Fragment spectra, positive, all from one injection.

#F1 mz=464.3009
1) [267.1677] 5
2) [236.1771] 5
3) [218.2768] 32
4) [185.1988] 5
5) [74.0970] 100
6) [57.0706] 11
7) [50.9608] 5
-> Composition C26H42NO6+; not identified further. A better scan would help confirm this. tR 526 s.
Peaks:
57.0706 C4H9+

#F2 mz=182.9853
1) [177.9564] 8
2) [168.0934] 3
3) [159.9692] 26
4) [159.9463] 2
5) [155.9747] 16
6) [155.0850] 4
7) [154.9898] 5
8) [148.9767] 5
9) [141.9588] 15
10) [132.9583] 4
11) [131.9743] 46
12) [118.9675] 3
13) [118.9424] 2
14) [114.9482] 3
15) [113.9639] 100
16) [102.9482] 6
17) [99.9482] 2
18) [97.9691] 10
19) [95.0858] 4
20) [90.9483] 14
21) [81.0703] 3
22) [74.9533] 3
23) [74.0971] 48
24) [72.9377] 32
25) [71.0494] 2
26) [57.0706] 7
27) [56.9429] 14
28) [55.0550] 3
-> Reads as inorganic or metal-containing ion. tR 527 s.

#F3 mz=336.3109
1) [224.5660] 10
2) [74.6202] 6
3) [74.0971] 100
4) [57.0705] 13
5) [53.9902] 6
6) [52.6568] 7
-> Tentative composition C18H42NO4+. tR 527 s.
Peaks:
74.0971 C4H12N+
57.0705 C4H9+

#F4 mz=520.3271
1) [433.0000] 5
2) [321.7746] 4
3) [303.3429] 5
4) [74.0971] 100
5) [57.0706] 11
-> Small ions: 74.0971 C4H12N+. Formula candidates: C29H46NO7+ (score 0.35, explains 51%). tR 528 s.

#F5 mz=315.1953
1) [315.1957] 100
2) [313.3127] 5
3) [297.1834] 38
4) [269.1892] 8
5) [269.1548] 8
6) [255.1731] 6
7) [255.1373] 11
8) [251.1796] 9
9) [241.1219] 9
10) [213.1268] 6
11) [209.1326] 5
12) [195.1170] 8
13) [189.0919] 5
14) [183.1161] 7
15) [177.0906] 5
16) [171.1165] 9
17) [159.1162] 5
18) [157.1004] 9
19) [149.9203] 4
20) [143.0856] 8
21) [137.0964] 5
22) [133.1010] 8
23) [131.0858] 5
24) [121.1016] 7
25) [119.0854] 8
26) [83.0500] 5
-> C20H27O3+; most likely C20H26O3 as [M+H]+. No structure assigned. tR 531 s.

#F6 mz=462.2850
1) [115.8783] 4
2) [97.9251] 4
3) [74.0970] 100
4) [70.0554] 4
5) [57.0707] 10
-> Tentative composition C26H40NO6+. tR 535 s.
Peaks:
74.0970 C4H12N+
57.0707 C4H9+

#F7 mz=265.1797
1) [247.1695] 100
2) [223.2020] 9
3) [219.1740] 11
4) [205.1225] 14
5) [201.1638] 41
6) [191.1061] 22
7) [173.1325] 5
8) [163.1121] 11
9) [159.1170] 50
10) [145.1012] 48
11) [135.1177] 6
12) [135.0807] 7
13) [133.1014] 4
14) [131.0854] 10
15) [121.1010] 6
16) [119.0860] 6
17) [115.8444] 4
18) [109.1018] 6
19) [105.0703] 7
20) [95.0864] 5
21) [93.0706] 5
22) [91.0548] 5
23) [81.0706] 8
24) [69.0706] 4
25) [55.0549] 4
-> C16H25O3+; most likely C16H24O3 as [M+H]+. No structure assigned. tR 535 s.
Peaks:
247.1695 C16H23O2+ loss of H2O
205.1225 C13H17O2+ loss of C3H8O
201.1638 C15H21+ loss of CH2O2 + H2O
173.1325 C13H17+ loss of C3H8O3
163.1121 C11H15O+
159.1170 C12H15+
145.1012 C11H13+
135.1177 C10H15+
135.0807 C9H11O+
133.1014 C10H13+
131.0854 C10H11+
121.1010 C9H13+
119.0860 C9H11+
109.1018 C8H13+
105.0703 C8H9+
95.0864 C7H11+
93.0706 C7H9+
91.0548 C7H7+
81.0706 C6H9+
69.0706 C5H9+
55.0549 C4H7+

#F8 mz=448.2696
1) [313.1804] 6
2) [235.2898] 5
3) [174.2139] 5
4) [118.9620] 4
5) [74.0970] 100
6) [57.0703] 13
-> Formula candidates: C25H38NO6+ (score 0.73, explains 71%). If C25H38NO6+: peaks explained: 313.1804 C20H25O3+, 74.0970 C4H12N+, 57.0703 C4H9+. tR 540 s.

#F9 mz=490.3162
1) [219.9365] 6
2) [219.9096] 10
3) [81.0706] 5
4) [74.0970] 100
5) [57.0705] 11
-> Tentative composition C28H44NO6+. tR 541 s.
Peaks:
81.0706 C6H9+
74.0970 C4H12N+
57.0705 C4H9+

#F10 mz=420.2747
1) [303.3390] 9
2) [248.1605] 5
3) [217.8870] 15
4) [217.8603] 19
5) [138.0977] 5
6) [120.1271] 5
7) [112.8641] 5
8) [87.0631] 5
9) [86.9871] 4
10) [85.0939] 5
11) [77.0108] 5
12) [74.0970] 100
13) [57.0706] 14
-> Tentative composition C24H38NO5+. A better scan would help confirm this. tR 542 s.
Peaks:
74.0970 C4H12N+
57.0706 C4H9+

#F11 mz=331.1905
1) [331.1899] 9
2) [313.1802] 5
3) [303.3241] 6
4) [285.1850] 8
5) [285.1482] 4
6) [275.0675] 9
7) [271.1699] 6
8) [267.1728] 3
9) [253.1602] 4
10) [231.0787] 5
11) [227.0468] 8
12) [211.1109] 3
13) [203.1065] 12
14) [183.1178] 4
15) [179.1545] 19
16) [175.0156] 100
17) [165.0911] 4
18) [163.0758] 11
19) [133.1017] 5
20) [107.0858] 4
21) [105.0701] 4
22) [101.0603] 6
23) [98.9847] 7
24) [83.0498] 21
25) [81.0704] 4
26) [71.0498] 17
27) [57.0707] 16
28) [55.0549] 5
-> Tentative composition C20H27O4+. Much of the strong signal is not assigned to this ion. tR 543 s.

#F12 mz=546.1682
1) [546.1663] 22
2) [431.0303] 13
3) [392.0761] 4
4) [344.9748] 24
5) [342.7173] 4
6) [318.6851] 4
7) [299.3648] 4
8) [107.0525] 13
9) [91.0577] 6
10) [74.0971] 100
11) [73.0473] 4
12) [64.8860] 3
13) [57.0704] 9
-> Small ions: 74.0971 C4H12N+, 57.0704 C4H9+. tR 543 s.

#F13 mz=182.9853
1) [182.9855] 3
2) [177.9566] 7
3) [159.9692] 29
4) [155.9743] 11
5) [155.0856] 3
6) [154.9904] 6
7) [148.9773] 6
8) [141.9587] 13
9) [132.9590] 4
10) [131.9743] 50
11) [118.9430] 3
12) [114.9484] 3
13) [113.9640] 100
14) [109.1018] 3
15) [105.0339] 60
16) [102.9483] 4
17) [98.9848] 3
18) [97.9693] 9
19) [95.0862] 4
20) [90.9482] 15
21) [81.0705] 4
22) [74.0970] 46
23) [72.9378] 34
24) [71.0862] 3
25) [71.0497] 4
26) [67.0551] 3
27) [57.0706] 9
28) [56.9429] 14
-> Reads as inorganic or metal-containing ion. tR 548 s.

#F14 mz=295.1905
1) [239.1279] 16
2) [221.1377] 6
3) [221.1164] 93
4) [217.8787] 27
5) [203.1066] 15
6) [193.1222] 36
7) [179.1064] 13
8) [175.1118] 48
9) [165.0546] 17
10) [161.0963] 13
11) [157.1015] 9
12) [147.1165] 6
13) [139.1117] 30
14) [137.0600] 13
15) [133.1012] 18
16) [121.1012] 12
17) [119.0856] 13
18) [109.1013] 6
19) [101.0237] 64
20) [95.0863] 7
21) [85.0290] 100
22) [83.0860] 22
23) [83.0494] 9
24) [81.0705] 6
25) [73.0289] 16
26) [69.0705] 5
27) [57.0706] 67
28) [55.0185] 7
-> C17H27O4+; most likely C17H26O4 as [M+H]+. No structure assigned. tR 550 s.
Peaks:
239.1279 C13H19O4+ loss of C4H8
193.1222 C12H17O2+
179.1064 C11H15O2+
175.1118 C12H15O+
165.0546 C9H9O3+
161.0963 C11H13O+
157.1015 C12H13+
147.1165 C11H15+
139.1117 C9H15O+
137.0600 C8H9O2+
133.1012 C10H13+
121.1012 C9H13+
119.0856 C9H11+
109.1013 C8H13+
101.0237 C4H5O3+
95.0863 C7H11+
85.0290 C4H5O2+
83.0860 C6H11+
83.0494 C5H7O+
81.0705 C6H9+
73.0289 C3H5O2+
69.0705 C5H9+
57.0706 C4H9+
55.0185 C3H3O+

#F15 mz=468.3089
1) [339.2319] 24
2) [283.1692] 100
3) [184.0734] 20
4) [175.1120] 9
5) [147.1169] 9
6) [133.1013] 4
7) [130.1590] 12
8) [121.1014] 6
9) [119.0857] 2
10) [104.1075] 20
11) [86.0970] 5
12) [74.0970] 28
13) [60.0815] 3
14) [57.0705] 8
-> Composition C22H47NO7P+; not identified further. A better scan would help confirm this. tR 553 s.

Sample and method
Source given for the study: environmental samples
Instrument: Q Exactive
Preparation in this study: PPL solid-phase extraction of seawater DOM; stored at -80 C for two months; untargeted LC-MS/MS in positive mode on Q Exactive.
Method: LC-MS/MS positive mode, Q Exactive
Material: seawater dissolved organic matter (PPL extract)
Setting: CTD cast seawater
Dataset: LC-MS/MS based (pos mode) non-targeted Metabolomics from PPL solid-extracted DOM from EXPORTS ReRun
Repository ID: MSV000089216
